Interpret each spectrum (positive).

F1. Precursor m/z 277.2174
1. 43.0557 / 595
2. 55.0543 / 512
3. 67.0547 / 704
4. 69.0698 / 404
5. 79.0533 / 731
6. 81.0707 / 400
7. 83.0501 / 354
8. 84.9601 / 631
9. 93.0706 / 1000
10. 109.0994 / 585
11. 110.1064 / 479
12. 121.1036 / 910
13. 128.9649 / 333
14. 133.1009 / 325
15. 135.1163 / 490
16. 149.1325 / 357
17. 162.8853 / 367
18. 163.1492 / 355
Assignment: The ion is C18H29O2+. Retention time: 7.2 min.

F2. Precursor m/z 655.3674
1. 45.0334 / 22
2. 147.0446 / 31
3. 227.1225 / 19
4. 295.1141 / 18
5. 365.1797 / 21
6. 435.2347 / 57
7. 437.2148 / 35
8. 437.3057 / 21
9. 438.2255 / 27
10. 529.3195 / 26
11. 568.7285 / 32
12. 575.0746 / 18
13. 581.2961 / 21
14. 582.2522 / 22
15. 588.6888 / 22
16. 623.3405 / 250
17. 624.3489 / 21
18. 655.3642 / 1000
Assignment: Neutral losses: CH4O to 623.3405. Low-mass fragments fit 45.0334 C2H5O+. Retention time: 7.4 min.

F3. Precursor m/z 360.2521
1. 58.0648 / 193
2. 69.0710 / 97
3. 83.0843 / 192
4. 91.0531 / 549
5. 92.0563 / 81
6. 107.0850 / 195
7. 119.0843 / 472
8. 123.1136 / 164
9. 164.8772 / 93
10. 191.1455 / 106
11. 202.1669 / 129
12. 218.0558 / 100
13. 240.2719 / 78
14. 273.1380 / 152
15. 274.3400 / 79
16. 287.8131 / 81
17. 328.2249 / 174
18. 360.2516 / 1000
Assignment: Ion formula probably C20H35NNaO3+. Retention time: 7.4 min.

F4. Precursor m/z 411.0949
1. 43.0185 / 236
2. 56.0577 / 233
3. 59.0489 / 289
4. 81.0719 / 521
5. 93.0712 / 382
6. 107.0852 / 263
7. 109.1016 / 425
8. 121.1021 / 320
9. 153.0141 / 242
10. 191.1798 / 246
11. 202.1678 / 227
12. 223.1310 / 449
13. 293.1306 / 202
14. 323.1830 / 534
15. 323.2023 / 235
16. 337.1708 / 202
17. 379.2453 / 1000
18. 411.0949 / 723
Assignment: Low-mass fragments fit 121.1021 C9H13+, 109.1016 C8H13+, 107.0852 C8H11+, 59.0489 C3H7O+, 43.0185 C2H3O+. Retention time: 7.4 min.

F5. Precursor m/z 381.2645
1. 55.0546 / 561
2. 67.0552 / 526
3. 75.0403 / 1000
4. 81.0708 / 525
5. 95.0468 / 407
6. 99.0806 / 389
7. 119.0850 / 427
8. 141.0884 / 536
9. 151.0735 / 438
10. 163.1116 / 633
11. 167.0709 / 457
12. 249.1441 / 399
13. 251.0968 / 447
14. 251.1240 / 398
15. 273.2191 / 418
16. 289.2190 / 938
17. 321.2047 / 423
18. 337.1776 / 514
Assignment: Ion formula probably C22H37O5+. Retention time: 7.5 min.

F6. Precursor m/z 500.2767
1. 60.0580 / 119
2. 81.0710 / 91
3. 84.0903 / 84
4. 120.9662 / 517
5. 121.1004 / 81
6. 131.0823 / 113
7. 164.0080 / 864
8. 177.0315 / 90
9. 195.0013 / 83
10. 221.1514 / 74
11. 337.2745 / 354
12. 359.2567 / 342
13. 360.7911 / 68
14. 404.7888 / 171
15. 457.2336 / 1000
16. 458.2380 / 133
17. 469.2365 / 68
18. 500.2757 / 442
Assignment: C23H44NNaO7P+; most likely C23H44NO7P as [M+Na]+. No structure assigned. Likely class: Glycerophospholipids. Confidence 0.85. Retention time: 7.6 min.
Peaks: 500.2757 precursor; 469.2365 C22H39NaO7P+; 457.2336 C21H39NaO7P+; 359.2567 C21H36NaO3+; 337.2745 C21H37O3+; 221.1514 C12H22NaO2+; 164.0080 C2H8NNaO4P+; 121.1004 C9H13+; 81.0710 C6H9+

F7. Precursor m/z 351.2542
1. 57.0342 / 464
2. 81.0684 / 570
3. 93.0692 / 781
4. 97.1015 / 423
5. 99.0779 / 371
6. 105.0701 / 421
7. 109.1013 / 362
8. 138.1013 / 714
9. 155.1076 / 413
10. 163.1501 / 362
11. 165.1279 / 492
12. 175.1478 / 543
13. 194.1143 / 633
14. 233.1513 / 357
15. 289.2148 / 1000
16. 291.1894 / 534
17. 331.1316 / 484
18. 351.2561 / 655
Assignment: Ion formula probably C21H35O4+. Retention time: 7.7 min.

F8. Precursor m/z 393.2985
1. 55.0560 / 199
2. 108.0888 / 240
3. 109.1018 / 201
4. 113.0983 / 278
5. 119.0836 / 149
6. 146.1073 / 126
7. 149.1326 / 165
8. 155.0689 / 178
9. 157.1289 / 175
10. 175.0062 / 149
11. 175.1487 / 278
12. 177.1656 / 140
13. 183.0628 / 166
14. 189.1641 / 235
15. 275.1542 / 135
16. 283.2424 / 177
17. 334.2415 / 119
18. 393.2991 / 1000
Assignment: Low-mass fragments fit 149.1326 C11H17+, 109.1018 C8H13+. Retention time: 7.8 min.

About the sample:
Run type: pooled QC
Method: positive ESI, C18, iterative data-dependent MS/MS, collision energy 20 eV
Title: Apple Fruit Methanolic Extraction of Metabolites - Data Dependent LC-MSMS
